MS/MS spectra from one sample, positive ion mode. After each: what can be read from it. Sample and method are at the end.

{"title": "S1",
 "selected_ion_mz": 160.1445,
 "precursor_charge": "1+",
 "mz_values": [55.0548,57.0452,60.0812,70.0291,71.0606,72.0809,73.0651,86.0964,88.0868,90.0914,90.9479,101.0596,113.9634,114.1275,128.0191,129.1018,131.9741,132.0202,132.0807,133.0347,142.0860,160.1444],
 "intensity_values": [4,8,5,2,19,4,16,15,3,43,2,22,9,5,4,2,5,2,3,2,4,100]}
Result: Likely formula C7H17N3O ([M+H]+, ion C7H18N3O+). Estimated probability 0.84. Observed at 24 s.
Assigned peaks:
  55.0548 C4H7+ loss of C3H11N3O
  57.0452 C2H5N2+ loss of C5H13NO
  60.0812 C3H10N+ loss of C4H8N2O
  70.0291 C3H4NO+ loss of C4H14N2
  71.0606 C3H7N2+ loss of C4H11NO
  72.0809 C4H10N+ loss of C3H8N2O
  73.0651 C4H9O+ loss of C3H9N3
  86.0964 C5H12N+ loss of C2H6N2O
  88.0868 C3H10N3+ loss of C4H8O
  90.0914 C4H12NO+ loss of C3H6N2
  129.1018 C6H13N2O+ loss of CH5N
  160.1444 C7H18N3O+ precursor
Possible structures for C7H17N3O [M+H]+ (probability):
  1-(4-hydroxybutyl)-2,3-dimethylguanidine, CN=C(NC)NCCCCO, p=0.40
  1-(3-hydroxy-2-methylpropyl)-2,3-dimethylguanidine, CN=C(NC)NCC(C)CO, p=0.12
  1-[(2S)-1-hydroxybutan-2-yl]-2,3-dimethylguanidine, CCC(CO)NC(=NC)NC, p=0.09
  none of these, p=0.39

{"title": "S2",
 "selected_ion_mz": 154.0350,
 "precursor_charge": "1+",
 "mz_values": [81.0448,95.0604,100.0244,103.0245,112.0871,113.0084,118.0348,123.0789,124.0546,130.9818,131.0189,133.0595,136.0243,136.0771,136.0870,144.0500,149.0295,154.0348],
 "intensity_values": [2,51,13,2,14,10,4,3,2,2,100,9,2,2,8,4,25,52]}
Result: Formula: undetermined. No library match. Observed at 22 s.

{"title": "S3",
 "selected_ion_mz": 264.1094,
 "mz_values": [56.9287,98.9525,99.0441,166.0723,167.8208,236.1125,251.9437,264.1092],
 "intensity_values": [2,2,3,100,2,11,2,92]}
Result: Likely formula C11H13N5O3 ([M+H]+, ion C11H14N5O3+). Estimated probability 0.87. Observed at 24 s.
Assigned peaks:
  166.0723 C6H8N5O+ loss of C5H6O2
  264.1092 C11H14N5O3+ precursor

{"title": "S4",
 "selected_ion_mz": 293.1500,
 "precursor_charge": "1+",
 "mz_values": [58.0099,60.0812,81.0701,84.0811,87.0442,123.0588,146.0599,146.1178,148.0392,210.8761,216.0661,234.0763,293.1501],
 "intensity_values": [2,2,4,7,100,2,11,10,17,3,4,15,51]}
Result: Likely formula C15H21N2O4 ([M]+, ion C15H21N2O4+). Estimated probability 0.88. Observed at 30 s.
Assigned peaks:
  84.0811 C5H10N+
  87.0442 C4H7O2+
  146.0599 C9H8NO+ loss of C6H13NO3
  146.1178 C7H16NO2+ loss of C8H5NO2
  148.0392 C8H6NO2+ loss of C7H15NO2
  216.0661 C12H10NO3+ loss of C3H11NO
  234.0763 C12H12NO4+ loss of C3H9N
  293.1501 C15H21N2O4+ precursor
Possible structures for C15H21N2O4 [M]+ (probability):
  C[N+](C)(C)CCOC(=O)CC1(O)C(=O)Nc2ccccc21 (in silico), p=0.23
  none of these, p=0.77

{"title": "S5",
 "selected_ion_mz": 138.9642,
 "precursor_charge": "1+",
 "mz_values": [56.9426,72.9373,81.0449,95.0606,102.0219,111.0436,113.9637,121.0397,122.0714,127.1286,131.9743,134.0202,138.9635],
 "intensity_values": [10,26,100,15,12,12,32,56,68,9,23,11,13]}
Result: Reads as inorganic or metal-containing ion. This scan alone may not settle the call. Estimated probability 0.78. Observed at 21 s.

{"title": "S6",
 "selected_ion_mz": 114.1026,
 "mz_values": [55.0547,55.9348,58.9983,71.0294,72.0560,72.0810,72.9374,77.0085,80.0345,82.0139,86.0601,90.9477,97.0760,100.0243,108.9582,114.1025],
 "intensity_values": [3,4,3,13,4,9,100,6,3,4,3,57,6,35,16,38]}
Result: Best ion formula, uncertain: C5H12N3+. Some main peaks are unassigned, so the spectrum may be mixed. Observed at 23 s.

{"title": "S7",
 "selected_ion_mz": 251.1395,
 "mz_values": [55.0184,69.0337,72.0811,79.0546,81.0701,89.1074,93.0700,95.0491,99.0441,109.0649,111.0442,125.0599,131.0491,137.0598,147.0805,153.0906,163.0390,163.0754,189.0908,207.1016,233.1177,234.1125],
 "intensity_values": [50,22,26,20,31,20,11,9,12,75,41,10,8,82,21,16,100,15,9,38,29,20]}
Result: [M+H]+ of C13H18N2O3; best candidate, uncertain: Caffeoyl putrescin, NCCCCNC(=O)C=Cc1ccc(O)c(O)c1. Likely class: Cinnamic acids and derivatives. Estimated probability 0.58. Observed at 56 s.
Assigned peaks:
  55.0184 C3H3O+ loss of C10H16N2O2
  69.0337 C4H5O+ loss of C9H14N2O2
  72.0811 C4H10N+ loss of C9H9NO3
  79.0546 C6H7+ loss of C7H12N2O3
  81.0701 C6H9+ loss of C7H10N2O3
  89.1074 C4H13N2+ loss of C9H6O3
  93.0700 C7H9+ loss of C6H10N2O3
  95.0491 C6H7O+ loss of C7H12N2O2
  99.0441 C5H7O2+ loss of C8H12N2O
  109.0649 C7H9O+ loss of C6H10N2O2
  111.0442 C6H7O2+ loss of C7H12N2O
  125.0599 C7H9O2+ loss of C6H10N2O
  131.0491 C9H7O+ loss of C4H12N2O2
  137.0598 C8H9O2+ loss of C5H10N2O
  147.0805 C10H11O+ loss of C3H8N2O2
  153.0906 C9H13O2+ loss of C4H6N2O
  163.0390 C9H7O3+ loss of C4H12N2
  163.0754 C10H11O2+ loss of C3H8N2O
  189.0908 C12H13O2+ loss of CH6N2O
  207.1016 C12H15O3+ loss of CH4N2
  234.1125 C13H16NO3+ loss of NH3
Possible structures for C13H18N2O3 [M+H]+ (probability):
  Caffeoyl putrescin, NCCCCNC(=O)C=Cc1ccc(O)c(O)c1, p=0.58
  4,4-diamino-1-(3,4-dihydroxyphenyl)hept-1-en-3-one, CCCC(N)(N)C(=O)C=Cc1ccc(O)c(O)c1, p=0.08
  4,7-diamino-1-(3,4-dihydroxyphenyl)hept-1-en-3-one, NCCCC(N)C(=O)C=Cc1ccc(O)c(O)c1, p=0.05
  N-(1-aminobutyl)-3-(3,4-dihydroxyphenyl)prop-2-enamide, CCCC(N)NC(=O)C=Cc1ccc(O)c(O)c1, p=0.04
  6,6-diamino-1-(3,4-dihydroxyphenyl)-4-methylhex-1-en-3-one, CC(CC(N)N)C(=O)C=Cc1ccc(O)c(O)c1, p=0.03
  none of these, p=0.22

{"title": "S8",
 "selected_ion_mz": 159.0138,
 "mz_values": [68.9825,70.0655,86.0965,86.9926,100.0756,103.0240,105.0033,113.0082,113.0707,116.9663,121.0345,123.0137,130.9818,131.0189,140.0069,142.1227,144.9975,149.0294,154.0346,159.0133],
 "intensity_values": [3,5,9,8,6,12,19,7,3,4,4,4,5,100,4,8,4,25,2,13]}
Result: Neutral losses: CO to 131.0189. Formula: undetermined. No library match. Observed at 22 s.

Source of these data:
Source given for the study: environmental samples
Instrument: Q Exactive
Preparation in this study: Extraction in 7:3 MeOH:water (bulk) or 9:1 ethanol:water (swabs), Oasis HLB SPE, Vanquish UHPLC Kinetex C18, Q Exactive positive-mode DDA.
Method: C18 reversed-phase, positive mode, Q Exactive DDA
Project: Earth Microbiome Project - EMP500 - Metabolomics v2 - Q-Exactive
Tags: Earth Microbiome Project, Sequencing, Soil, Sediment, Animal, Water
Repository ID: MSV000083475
